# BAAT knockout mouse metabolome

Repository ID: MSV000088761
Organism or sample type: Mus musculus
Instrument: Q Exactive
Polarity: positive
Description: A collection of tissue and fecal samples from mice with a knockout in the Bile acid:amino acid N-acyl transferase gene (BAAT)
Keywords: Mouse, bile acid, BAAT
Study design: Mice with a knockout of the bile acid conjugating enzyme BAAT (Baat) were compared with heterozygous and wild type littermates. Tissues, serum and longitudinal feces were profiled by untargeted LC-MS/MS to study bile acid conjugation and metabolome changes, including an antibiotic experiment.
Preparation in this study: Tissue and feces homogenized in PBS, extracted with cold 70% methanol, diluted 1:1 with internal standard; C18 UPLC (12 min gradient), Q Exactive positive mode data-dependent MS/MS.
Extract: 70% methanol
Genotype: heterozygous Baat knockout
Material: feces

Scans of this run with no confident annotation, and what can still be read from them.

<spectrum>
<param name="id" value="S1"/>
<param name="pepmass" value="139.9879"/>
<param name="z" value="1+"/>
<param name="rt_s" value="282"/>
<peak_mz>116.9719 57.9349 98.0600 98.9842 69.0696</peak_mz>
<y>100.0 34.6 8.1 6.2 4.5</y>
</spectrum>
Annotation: Likely inorganic or metal-containing ion.

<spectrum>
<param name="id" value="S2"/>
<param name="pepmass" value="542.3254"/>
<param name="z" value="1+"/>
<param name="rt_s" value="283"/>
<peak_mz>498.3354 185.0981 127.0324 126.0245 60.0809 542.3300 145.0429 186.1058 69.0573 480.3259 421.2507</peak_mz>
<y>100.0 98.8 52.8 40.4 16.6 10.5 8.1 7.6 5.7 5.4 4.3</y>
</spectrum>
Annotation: Precursor loses CO2 to 498.3354. Small ions: 60.0809 C3H10N+.

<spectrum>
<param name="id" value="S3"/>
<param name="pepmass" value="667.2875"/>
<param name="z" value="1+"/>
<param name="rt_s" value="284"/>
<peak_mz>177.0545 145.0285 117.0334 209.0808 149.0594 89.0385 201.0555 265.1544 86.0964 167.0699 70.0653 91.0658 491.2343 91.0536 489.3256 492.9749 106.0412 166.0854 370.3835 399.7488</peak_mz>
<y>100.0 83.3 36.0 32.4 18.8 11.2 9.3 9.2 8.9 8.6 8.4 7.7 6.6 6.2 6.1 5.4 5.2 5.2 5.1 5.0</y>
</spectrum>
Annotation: Small ions: 89.0385 C7H5+, 86.0964 C5H12N+, 70.0653 C4H8N+.

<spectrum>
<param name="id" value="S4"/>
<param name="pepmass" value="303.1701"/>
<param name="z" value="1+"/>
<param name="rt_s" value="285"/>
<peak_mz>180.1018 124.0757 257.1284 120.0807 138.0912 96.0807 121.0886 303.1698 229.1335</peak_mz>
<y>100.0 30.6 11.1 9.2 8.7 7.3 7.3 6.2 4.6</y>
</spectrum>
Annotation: Precursor loses C2H6O to 257.1284. Best ion formula, uncertain: C17H23N2O3+.

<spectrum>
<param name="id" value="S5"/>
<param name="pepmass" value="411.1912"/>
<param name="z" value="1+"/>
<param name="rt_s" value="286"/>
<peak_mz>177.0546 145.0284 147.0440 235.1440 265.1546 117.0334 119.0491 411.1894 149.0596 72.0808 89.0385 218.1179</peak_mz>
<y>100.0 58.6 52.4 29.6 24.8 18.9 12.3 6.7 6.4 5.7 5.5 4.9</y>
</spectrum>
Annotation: Main product ions: 265.1546 C14H21N2O3+, 235.1440 C13H19N2O2+, 177.0546 C10H9O3+, 147.0440 C9H7O2+, 145.0284 C9H5O2+, 117.0334 C8H5O+. Likely COc1cc(C=CC(=O)NCCCCNC(=O)C=Cc2ccc(O)cc2)ccc1O (C23H26N2O5, [M+H]+). Class: Cinnamic acids and derivatives.
Chance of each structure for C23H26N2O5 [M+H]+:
- COc1cc(C=CC(=O)NCCCCNC(=O)C=Cc2ccc(O)cc2)ccc1O 0.73
- Coumaroyl feruloylputrescine, COc1cc(C=CC(=O)N(CCCCN)C(=O)C=Cc2ccc(O)cc2)ccc1O 0.04
- other 0.23

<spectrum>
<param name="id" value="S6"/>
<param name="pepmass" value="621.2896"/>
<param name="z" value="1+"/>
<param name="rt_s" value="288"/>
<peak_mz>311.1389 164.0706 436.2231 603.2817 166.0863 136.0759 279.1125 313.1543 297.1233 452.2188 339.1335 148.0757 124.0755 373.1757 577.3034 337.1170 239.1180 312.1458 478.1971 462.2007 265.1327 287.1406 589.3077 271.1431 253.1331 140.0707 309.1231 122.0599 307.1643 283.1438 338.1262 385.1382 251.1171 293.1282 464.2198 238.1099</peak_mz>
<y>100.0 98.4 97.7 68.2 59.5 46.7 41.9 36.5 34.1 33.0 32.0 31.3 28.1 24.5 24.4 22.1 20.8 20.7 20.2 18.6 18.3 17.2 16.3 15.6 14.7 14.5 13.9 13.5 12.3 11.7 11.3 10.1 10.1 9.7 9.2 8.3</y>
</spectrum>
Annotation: C33H41N4O8+; most likely C33H40N4O8 as [M+H]+. No structure assigned.

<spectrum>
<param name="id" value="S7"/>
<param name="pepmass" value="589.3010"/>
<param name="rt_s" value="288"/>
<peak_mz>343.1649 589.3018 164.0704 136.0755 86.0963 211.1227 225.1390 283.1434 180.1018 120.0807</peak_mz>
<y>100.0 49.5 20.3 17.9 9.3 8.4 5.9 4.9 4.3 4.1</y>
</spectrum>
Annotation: Peaks explained: 343.1649 C19H23N2O4+, 225.1390 C15H17N2+, 211.1227 C14H15N2+, 164.0704 C9H10NO2+, 136.0755 C8H10NO+, 86.0963 C5H12N+. Tentatively C=CC1=C(C)C(CC2=NC(=Cc3[nH]c(CC4NC(=O)C(C)=C4CC)c(C)c3CCC(=O)O)C(CCC(=O)O)=C2C)NC1=O (C33H40N4O6, [M+H]+). Class: Tetrapyrroles and derivatives.
Chance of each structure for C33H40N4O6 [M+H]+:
- C=CC1=C(C)C(CC2=NC(=Cc3[nH]c(CC4NC(=O)C(C)=C4CC)c(C)c3CCC(=O)O)C(CCC(=O)O)=C2C)NC1=O 0.63
- other 0.37

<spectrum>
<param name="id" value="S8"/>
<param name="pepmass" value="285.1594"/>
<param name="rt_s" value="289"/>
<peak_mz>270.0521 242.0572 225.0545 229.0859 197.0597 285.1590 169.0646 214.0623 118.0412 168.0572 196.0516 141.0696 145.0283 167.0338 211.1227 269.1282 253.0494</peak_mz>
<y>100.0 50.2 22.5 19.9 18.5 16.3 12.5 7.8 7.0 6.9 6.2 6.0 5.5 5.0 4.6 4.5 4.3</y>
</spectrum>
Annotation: Likely calcium adduct ion: CaC11H28NO3Na+.
